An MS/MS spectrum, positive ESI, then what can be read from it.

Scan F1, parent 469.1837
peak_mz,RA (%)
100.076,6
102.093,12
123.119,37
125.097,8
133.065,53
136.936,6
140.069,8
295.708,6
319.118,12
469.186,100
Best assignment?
Best ion formula, uncertain: C24H30NaO8+. Another ion of the same compound would help confirm this. Retention time: 4.3 min.

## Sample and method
Listed for the study as a whole: Homo sapiens, environmental samples
Mass spectrometer: Orbitrap (Q-Exactive)
Preparation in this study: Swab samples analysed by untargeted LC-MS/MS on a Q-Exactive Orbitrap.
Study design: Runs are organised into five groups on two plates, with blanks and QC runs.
Sample metadata: material: swab
